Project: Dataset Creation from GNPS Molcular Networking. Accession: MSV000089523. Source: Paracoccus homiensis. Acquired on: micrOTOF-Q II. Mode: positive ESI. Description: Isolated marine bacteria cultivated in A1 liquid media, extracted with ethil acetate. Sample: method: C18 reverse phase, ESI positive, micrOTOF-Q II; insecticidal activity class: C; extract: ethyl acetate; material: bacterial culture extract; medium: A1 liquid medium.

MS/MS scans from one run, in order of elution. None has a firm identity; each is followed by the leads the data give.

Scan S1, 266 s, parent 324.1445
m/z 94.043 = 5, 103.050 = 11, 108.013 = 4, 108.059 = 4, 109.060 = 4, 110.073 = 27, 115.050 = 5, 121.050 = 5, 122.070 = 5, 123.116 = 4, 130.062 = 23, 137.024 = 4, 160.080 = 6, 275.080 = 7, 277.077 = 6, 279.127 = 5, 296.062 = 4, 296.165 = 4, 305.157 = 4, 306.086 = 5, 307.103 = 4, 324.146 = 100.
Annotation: By mass alone: 123.116 C9H15+, 122.070 C6H8N3+.

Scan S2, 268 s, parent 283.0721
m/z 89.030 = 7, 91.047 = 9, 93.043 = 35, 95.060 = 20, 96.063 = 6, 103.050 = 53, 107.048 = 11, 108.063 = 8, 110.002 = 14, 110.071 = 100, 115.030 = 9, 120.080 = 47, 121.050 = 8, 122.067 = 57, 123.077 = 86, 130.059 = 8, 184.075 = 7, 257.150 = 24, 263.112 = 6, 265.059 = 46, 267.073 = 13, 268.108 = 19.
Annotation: Neutral losses: H2O to 265.059. By mass alone: 120.080 C8H10N+, 103.050 C3H7N2O2+.

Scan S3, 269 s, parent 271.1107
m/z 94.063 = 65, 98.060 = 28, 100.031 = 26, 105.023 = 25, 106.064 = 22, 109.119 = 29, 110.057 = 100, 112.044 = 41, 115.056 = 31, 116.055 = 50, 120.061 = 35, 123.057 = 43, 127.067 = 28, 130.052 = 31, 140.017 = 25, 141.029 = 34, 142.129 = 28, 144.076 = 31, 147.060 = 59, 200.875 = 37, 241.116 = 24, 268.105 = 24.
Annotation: By mass alone: 106.064 C7H8N+.

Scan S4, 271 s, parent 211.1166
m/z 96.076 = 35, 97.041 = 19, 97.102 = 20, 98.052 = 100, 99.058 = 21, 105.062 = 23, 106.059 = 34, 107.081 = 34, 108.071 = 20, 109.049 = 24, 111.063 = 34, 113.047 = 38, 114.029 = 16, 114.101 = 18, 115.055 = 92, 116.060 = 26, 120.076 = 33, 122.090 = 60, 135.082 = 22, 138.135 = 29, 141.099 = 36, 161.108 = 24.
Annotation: By mass alone: 114.101 C5H12N3+, 97.102 C7H13+.

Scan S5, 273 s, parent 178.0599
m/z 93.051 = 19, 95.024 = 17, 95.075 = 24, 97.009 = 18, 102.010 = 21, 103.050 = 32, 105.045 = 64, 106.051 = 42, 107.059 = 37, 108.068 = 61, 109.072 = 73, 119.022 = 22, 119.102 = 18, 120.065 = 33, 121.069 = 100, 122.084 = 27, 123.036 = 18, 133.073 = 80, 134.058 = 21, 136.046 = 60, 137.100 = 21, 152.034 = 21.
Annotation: By mass alone: 107.059 C6H7N2+.

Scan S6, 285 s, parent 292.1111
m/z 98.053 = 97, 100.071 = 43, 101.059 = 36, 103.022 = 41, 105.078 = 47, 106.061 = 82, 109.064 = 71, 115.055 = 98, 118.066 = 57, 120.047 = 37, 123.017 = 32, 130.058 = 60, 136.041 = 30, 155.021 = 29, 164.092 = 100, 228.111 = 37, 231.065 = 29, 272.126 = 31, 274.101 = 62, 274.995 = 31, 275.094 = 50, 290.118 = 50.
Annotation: Neutral losses: C6H10O5 to 130.058.

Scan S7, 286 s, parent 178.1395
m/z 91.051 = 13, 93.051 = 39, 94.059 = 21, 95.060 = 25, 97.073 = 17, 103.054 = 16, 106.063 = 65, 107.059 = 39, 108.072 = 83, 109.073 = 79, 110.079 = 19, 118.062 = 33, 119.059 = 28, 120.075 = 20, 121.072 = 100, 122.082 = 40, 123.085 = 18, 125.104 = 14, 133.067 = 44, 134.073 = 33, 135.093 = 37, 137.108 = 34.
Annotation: Not annotated.

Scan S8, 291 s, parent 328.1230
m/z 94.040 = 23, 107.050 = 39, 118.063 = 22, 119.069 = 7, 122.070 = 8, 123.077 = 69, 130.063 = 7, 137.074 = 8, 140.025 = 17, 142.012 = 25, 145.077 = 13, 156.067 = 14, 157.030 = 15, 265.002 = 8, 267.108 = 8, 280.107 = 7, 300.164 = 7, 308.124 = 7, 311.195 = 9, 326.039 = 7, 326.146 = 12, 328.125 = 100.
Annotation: By mass alone: 122.070 C6H8N3+, 107.050 C7H7O+.
